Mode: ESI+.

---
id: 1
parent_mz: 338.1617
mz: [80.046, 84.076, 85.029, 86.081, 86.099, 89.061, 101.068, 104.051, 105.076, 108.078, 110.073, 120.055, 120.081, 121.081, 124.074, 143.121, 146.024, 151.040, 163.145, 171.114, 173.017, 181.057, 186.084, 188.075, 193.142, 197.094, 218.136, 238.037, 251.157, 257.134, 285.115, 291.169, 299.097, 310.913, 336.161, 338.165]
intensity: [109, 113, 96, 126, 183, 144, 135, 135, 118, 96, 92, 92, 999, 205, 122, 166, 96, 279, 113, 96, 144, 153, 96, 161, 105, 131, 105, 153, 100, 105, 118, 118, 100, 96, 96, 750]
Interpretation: By mass alone: 120.081 C8H10N+, 120.055 C6H6N3+, 85.029 C4H5O2+. Possible markers: 120.081 (phenylalanine immonium). No confident formula. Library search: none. Retention 155 s.

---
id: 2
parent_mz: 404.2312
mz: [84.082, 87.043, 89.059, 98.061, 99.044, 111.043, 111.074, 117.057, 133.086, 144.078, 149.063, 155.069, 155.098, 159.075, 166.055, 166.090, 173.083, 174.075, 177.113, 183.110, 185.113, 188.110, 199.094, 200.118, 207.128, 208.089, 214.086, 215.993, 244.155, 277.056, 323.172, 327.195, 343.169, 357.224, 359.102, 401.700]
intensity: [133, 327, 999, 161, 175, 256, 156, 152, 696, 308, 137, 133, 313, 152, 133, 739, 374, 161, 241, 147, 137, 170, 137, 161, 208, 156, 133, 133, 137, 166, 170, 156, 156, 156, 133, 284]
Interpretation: By mass alone: 133.086 C6H13O3+, 99.044 C5H7O2+, 89.059 C4H9O2+, 87.043 C4H7O2+. Possible markers: 133.086 (polyethylene glycol unit), 89.059 (polyethylene glycol unit). No confident formula. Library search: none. Retention 160 s.

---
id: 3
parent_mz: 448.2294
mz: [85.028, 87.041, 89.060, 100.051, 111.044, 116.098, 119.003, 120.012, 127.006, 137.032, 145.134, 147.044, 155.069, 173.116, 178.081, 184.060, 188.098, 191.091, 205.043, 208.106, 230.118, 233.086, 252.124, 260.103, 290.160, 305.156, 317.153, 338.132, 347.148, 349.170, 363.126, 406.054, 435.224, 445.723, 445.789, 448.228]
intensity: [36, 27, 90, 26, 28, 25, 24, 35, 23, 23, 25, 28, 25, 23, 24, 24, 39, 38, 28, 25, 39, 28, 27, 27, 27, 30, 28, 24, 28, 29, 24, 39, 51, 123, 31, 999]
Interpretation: By mass alone: 145.134 C7H17N2O+, 89.060 C4H9O2+, 85.028 C4H5O2+. Possible markers: 89.060 (polyethylene glycol unit). No confident formula. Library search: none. Retention 160 s.

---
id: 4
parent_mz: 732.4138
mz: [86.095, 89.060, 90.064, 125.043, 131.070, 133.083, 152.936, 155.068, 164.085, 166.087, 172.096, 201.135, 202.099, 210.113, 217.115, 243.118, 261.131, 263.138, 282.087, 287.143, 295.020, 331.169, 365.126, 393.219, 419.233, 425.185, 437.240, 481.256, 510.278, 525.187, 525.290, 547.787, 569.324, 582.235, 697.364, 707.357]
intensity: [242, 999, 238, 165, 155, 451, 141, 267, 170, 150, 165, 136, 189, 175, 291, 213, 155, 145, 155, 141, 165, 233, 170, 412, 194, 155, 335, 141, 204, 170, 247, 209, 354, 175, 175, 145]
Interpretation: By mass alone: 89.060 C4H9O2+, 86.095 C5H12N+. Possible markers: 89.060 (polyethylene glycol unit), 86.095 (leucine or isoleucine immonium). No confident formula. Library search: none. Retention 167 s.

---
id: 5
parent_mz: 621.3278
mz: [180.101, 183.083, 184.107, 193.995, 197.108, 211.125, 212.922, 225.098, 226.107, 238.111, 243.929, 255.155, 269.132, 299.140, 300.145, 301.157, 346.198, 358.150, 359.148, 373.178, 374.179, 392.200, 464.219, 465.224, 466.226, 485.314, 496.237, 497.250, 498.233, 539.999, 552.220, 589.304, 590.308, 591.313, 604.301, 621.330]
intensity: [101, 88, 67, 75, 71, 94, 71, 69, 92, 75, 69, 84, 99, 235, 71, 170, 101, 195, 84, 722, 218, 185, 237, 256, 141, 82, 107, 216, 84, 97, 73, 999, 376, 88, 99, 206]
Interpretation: Ion C34H45N4O7+, likely [M+H]+ of C34H44N4O7; structure open. This scan alone may not settle the call. Retention 175 s.
Fragment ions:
180.101: C10H14NO2+
184.107: C8H14N3O2+
197.108: C13H13N2+
225.098: C9H13N4O3+
226.107: C11H16NO4+
255.155: C9H23N2O6+
269.132: C21H17+
299.140: C17H19N2O3+
346.198: C15H28N3O6+
358.150: C19H22N2O5+•
392.200: C25H28O4+•
465.224: C28H33O6+
496.237: C31H32N2O4+•
497.250: C29H37O7+
589.304: C33H41N4O6+ (loss of CH4O)
604.301: C34H42N3O7+ (loss of NH3)
621.330: C34H45N4O7+ precursor
Possible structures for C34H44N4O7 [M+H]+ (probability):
CCC1=C(C)C(Cc2[nH]c(C=C3N=C(C=C4NC(=O)C(C)C4C(C)OC)C(C)=C3CCC(=O)O)c(CCC(=O)O)c2C)NC1=O (in silico) 0.06
CCC1=C(C)C(=O)NC1Cc1[nH]c(C=C2N=C(C=C3NC(=O)C(C)C3C(C)OC)C(C)=C2CCC(=O)O)c(CCC(=O)O)c1C (in silico) 0.04
none of these 0.90

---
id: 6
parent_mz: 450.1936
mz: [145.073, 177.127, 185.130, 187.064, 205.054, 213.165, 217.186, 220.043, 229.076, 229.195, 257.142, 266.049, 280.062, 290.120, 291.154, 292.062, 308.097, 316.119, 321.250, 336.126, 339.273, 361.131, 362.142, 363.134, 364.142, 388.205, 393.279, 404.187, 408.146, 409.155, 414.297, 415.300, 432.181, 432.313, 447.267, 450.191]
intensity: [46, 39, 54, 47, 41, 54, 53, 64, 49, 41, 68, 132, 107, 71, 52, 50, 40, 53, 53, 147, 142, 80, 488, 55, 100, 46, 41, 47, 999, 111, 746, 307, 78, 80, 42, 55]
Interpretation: Ion formula probably C23H32NO6S+. This scan alone may not settle the call. Retention 218 s.
Fragment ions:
213.165: C16H21+
220.043: C11H10NO2S+
229.195: C17H25+
266.049: C12H12NO4S+
280.062: C13H14NO4S+
290.120: C16H20NO2S+
292.062: C14H14NO4S+
336.126: C17H22NO4S+
362.142: C19H24NO4S+ (loss of C4H8O2)
404.187: C22H30NO4S+ (loss of CH2O2)
408.146: C20H26NO6S+ (loss of C3H6)
409.155: C20H27NO6S+•
432.181: C23H30NO5S+ (loss of H2O)
450.191: C23H32NO6S+ precursor

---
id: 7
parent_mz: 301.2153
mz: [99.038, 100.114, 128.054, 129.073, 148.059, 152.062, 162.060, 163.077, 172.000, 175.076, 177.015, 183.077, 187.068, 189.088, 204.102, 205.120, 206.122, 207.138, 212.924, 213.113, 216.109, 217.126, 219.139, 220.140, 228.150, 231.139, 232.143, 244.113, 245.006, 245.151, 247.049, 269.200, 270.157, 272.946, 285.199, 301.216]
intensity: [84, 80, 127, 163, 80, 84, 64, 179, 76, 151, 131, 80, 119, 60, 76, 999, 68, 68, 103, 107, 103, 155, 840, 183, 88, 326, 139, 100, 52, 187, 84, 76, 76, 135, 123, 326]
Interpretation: Ion formula probably C20H29O2+. This scan alone may not settle the call. Some main peaks are unassigned, so the spectrum may be mixed. Retention 313 s.

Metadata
Species: Homo sapiens
Acquired on: maXis
Study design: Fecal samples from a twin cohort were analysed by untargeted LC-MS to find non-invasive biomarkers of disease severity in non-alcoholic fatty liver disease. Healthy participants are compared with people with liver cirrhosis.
Sample: method: reverse phase C18, ESI positive, maXis II; clinical group: liver cirrhosis; extract: methanol-water (1:1); material: feces
Dataset: twin study
Repository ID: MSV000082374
